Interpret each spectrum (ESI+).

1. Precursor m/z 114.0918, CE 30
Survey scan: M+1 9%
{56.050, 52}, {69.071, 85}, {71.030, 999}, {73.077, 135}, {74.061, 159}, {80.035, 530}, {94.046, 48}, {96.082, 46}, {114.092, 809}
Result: Low-mass fragments fit 74.061 C3H8NO+, 73.077 C3H9N2+, 69.071 C5H9+. tR 836 s.

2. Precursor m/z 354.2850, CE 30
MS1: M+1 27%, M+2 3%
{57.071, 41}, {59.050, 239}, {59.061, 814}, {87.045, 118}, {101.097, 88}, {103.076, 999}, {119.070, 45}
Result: Low-mass fragments fit 87.045 C4H7O2+, 59.061 C2H7N2+, 59.050 C3H7O+. tR 836 s.

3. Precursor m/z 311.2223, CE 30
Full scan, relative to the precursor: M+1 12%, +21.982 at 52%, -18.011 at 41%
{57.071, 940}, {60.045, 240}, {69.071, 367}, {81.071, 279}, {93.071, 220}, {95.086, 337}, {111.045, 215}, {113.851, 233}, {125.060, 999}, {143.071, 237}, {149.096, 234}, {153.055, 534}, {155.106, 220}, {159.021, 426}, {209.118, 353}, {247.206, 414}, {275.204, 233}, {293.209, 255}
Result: Low-mass fragments fit 95.086 C7H11+, 69.071 C5H9+, 57.071 C4H9+. tR 837 s.

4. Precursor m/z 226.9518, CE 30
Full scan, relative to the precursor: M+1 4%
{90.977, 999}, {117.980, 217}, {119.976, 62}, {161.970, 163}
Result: Likely inorganic or metal-containing ion. (p = 0.80). tR 837 s.

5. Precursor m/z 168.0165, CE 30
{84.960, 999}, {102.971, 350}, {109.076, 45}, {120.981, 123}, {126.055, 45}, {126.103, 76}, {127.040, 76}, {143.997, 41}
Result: Likely inorganic or metal-containing ion. (p = 0.80) The spectrum may be mixed. tR 840 s.

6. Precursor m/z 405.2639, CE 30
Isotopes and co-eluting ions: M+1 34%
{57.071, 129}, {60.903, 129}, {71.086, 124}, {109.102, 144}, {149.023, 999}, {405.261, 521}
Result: Low-mass fragments fit 109.102 C8H13+, 71.086 C5H11+, 57.071 C4H9+. tR 841 s.

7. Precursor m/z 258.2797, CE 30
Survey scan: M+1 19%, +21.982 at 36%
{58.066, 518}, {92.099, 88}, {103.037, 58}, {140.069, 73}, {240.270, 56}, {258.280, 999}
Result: Low-mass fragments fit 58.066 C3H8N+. tR 843 s.

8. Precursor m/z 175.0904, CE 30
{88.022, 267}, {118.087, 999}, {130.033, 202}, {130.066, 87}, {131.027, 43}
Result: No annotation. tR 843 s.

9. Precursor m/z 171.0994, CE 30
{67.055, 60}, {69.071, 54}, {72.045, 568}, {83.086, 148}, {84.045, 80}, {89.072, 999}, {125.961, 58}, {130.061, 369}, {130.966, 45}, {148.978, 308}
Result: No annotation. The spectrum may be mixed. tR 844 s.

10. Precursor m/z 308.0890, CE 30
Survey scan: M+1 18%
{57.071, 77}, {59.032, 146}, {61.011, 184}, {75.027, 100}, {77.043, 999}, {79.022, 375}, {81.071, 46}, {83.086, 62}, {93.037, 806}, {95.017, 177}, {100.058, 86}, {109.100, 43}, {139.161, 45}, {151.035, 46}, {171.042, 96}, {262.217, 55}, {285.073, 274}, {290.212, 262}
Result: Low-mass fragments fit 83.086 C6H11+, 57.071 C4H9+. tR 845 s.

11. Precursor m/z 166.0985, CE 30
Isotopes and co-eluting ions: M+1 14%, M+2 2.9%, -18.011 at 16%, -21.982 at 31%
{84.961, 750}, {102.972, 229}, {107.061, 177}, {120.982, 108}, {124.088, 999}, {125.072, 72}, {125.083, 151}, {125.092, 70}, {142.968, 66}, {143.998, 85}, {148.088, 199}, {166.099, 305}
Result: Low-mass fragments fit 125.072 C6H9N2O+. tR 849 s.

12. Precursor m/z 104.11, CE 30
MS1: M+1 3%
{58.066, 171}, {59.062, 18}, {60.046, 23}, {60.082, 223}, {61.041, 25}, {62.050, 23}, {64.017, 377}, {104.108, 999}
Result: Low-mass fragments fit 60.082 C3H10N+, 60.046 C2H6NO+, 58.066 C3H8N+. tR 850 s.

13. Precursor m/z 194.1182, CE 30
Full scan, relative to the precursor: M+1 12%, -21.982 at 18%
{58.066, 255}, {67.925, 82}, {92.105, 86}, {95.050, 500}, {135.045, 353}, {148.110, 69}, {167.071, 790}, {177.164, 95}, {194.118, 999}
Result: Low-mass fragments fit 95.050 C6H7O+, 58.066 C3H8N+. tR 851 s.

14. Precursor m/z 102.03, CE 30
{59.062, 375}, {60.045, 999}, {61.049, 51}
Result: No confident match or formula. tR 852 s.

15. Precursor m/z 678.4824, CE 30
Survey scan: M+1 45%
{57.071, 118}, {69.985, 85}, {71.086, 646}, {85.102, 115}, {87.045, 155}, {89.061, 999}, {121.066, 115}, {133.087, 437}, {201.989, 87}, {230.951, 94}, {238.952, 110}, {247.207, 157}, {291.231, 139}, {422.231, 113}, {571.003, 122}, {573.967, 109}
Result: Low-mass fragments fit 133.087 C6H13O3+, 89.061 C4H9O2+, 71.086 C5H11+. Often a marker: 133.087 (polyethylene glycol unit), 89.061 (polyethylene glycol unit); isomers are possible. tR 853 s.

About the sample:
Organism: Zea mays
Mass spectrometer: Thermo Q Exactive Orbitrap
This injection: time: 16 days after pollination; material: Maize kernel; treatment: control temperature (normal day / normal night); method: positive mode; chromatography: Reversed phase; ACE Excel 2 C18-PFP (100 x 2.1mm, 2um)
Project: 2014 Biotron Experiment Metabolites
Repository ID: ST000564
